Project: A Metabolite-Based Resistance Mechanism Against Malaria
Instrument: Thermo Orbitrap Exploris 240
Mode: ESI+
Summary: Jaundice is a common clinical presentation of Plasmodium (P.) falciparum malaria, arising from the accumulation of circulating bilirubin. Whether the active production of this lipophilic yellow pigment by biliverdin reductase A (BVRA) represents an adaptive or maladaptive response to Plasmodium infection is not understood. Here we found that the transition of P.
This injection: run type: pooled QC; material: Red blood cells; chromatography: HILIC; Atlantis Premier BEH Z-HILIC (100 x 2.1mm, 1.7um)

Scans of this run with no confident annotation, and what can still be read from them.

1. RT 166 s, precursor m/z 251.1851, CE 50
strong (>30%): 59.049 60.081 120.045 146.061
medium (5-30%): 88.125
The ion is C12H27O5+. This scan alone may not settle the call. Some main peaks are unassigned, so the spectrum may be mixed. The spectrum may be mixed.

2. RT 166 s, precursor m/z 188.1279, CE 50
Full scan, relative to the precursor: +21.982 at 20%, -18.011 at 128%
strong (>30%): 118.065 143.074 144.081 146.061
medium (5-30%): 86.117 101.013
The ion is C9H18NO3+. This scan alone may not settle the call. Some main peaks are unassigned, so the spectrum may be mixed.

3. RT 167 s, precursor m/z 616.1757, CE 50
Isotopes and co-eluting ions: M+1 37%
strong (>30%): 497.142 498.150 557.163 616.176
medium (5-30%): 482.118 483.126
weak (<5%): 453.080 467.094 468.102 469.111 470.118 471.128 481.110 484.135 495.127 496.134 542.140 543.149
Ranked ion formulas (unconfirmed): C24H36NNaO14P+, score 0.31. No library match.

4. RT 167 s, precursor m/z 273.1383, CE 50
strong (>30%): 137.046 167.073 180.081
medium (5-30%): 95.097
Ion formula probably C19H17N2+. This scan alone may not settle the call. Some main peaks are unassigned, so the spectrum may be mixed. The spectrum may be mixed.

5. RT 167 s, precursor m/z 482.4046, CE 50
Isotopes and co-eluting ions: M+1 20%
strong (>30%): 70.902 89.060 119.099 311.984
Ion formula probably C25H56NO7+. This scan alone may not settle the call. Some main peaks are unassigned, so the spectrum may be mixed.

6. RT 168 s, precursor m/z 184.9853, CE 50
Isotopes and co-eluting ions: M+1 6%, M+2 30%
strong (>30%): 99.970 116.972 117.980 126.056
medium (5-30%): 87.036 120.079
Reads as inorganic or metal-containing ion. This scan alone may not settle the call. Confidence 0.78.

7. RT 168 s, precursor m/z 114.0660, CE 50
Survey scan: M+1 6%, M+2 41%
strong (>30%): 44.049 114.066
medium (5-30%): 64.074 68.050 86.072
[M+H]+ of C4H7N3O, probably Creatinine, CN1CC(=O)NC1=N. Confidence 0.85.
Structure candidates for C4H7N3O [M+H]+, most likely first: Creatinine, CN1CC(=O)NC1=N (0.85) | none of these (0.15)
Annotated peaks: 44.049: C2H6N+ (C2H2N2O lost) | 86.072: C3H8N3+ (CO lost) | 114.066: precursor

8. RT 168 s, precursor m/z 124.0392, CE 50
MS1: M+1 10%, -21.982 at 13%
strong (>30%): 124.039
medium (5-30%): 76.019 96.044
Likely formula C6H5NO2 ([M+H]+, ion C6H6NO2+). Class: Pyridines and derivatives. This scan alone may not settle the call. Confidence 0.81.
Structure candidates for C6H5NO2 [M+H]+, most likely first: nicotinic acid, O=C(O)c1cccnc1 (0.44) | Isonicotinic acid, O=C(O)c1ccncc1 (0.11) | none of these (0.45)
Annotated peaks: 96.044: C5H6NO+ (CO lost) | 124.039: precursor
